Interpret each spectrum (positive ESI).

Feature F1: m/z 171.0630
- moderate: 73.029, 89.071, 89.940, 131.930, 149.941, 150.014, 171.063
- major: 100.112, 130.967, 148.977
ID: Best ion formula, uncertain: C6H12NaO4+. Another ion of the same compound would help confirm this. Retention time: 0.5 min.

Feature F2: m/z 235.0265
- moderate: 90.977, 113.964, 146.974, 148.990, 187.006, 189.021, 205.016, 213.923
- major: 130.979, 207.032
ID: Probably not a sample metabolite as such: iron adduct ion, FeC7H15O5+. Confidence 0.92. Retention time: 0.7 min.

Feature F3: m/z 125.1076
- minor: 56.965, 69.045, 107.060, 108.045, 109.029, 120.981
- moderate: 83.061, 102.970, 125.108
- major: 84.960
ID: Best ion formula, uncertain: C7H13N2+. Another ion of the same compound would help confirm this. Some main peaks are unassigned, so the spectrum may be mixed. Retention time: 0.5 min.

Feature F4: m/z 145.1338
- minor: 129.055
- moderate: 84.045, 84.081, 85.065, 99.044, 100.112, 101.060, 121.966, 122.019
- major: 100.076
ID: Best ion formula, uncertain: C7H17N2O+. Confidence 0.82. Retention time: 0.5 min.
Peak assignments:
100.112 C6H14N+ loss of CH3NO
100.076 C5H10NO+ loss of C2H7N
85.065 C5H9O+ loss of C2H8N2
84.081 C5H10N+ loss of C2H7NO

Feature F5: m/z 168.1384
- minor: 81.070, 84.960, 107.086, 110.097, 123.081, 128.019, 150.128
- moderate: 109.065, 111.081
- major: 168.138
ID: C10H18NO+; most likely C10H17NO as [M+H]+. No structure assigned. Confidence 0.72. Retention time: 0.7 min.
Peak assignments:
168.138 C10H18NO+ precursor
150.128 C10H16N+ loss of H2O
123.081 C8H11O+ loss of C2H7N
111.081 C7H11O+ loss of C3H7N
110.097 C7H12N+ loss of C3H6O
109.065 C7H9O+ loss of C3H9N
107.086 C8H11+ loss of C2H7NO
81.070 C6H9+ loss of C4H9NO
Possible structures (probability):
Atagabalin, CC1CC(CN)(CC(=O)O)CC1C as [M+H-H2O]+ (6%)
1-(2,2,5,5-tetramethyl-1H-pyrrol-3-yl)ethanone, CC(=O)C1=CC(C)(C)NC1(C)C as [M+H]+ (5%)
1,3,3-trimethyl-2-azabicyclo[2.2.2]octan-5-one, CC12CCC(C(=O)C1)C(C)(C)N2 as [M+H]+ (4%)
CC1CNCC2C(C)C(=O)CC12 as [M+H]+ (4%)
none of these (81%)

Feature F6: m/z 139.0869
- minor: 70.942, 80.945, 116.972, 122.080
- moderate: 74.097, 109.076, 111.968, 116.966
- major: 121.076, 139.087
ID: C7H11N2O+; most likely C7H10N2O as [M+H]+. No structure assigned. Confidence 0.83. Retention time: 0.7 min.
Peak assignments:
139.087 C7H11N2O+ precursor
121.076 C7H9N2+ loss of H2O
109.076 C6H9N2+ loss of CH2O
Possible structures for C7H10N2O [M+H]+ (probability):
3-(2-methyl-1H-imidazol-5-yl)prop-2-en-1-ol, Cc1ncc(C=CCO)[nH]1 (8%)
3-(5-methyl-1H-imidazol-4-yl)prop-2-en-1-ol, Cc1[nH]cnc1C=CCO (7%)
none of these (85%)

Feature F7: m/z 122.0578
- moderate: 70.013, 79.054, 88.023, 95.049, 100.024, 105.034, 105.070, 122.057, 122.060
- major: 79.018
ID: C7H8NO+; most likely C7H7NO as [M+H]+. No structure assigned. Confidence 0.87. Retention time: 0.5 min.
Peak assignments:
122.060 C7H8NO+ precursor
105.034 C7H5O+ loss of NH3
95.049 C6H7O+ loss of HCN
79.054 C6H7+ loss of HNCO
79.018 C5H3O+ loss of C2H5N
Possible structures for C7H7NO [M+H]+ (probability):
Benzamide, NC(=O)c1ccccc1 (22%)
7-oxabicyclo[4.1.0]hept-3-ene-3-carbonitrile, N#CC1=CCC2OC2C1 (6%)
N#CC1C=CC2OC2C1 (in silico) (3%)
N#CC=C1CC2OC2C1 (in silico) (3%)
none of these (66%)

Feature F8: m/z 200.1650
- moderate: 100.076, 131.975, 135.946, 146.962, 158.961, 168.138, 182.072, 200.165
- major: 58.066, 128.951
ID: Best ion formula, uncertain: C11H22NO2+. A better scan would help confirm this. Some main peaks are unassigned, so the spectrum may be mixed. Retention time: 0.6 min.

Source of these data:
Sample: blank or medium control
Accession: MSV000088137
